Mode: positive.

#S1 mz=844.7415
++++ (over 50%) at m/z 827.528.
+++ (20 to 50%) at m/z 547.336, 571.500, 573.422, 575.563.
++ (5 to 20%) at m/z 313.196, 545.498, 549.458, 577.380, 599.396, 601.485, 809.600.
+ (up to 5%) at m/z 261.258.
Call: Best ion formula, uncertain: C53H98NO6+. Much of the strong signal is not assigned to this ion. Retention 22.4 min.

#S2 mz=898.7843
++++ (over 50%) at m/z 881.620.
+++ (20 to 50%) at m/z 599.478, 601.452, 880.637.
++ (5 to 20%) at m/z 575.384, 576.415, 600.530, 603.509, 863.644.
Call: Best ion formula, uncertain: C57H104NO6+. A better scan would help confirm this. Much of the strong signal is not assigned to this ion. Retention 22.5 min.

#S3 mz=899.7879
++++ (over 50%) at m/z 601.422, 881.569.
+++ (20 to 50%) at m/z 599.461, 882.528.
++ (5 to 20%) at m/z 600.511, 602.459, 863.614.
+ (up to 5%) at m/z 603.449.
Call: Best ion formula, uncertain: C57H104NO6+. The selected precursor is its M+1 isotope peak. Retention 22.5 min.

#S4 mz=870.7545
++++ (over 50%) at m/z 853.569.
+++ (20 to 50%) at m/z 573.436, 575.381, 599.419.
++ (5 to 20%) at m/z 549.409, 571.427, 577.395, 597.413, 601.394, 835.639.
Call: Best ion formula, uncertain: C55H100NO6+. Much of the strong signal is not assigned to this ion. Retention 22.6 min.

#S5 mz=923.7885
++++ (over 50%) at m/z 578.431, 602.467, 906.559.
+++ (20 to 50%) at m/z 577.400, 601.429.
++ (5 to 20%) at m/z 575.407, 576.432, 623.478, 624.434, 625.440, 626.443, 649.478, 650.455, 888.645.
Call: Best ion formula, uncertain: C59H104NO6+. The selected precursor is its M+1 isotope peak. Retention 22.6 min.

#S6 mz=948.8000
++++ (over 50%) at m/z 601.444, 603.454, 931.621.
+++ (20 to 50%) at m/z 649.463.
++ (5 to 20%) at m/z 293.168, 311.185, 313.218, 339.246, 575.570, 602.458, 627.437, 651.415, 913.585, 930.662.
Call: Best ion formula, uncertain: C61H106NO6+. Much of the strong signal is not assigned to this ion. Retention 22.6 min.

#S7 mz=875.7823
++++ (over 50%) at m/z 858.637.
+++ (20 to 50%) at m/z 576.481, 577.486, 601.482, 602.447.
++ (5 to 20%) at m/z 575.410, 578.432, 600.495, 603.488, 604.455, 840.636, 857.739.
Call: Best ion formula, uncertain: C55H104NO6+. The selected precursor is its M+1 isotope peak. Retention 22.7 min.

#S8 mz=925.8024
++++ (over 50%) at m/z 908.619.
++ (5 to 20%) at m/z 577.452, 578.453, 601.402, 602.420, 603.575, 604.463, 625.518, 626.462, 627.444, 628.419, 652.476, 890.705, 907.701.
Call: Best ion formula, uncertain: C59H106NO6+. The selected precursor is its M+1 isotope peak. Retention 22.7 min.

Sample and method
Source: Mus musculus
Mass spectrometer: LTQ-FT Thermo Scientific
Treatment: fasted, normal chow diet
Material: hepatocyte lipid droplets
Genotype: wild type
Method: phospholipid positive mode LC-MS, FT-ICR
Project: MetaboLights MTBLS26 - GNPS Lipidomic analysis of lipid droplets from murine hepatocytes reveals distinct signatures for nutritional stress.
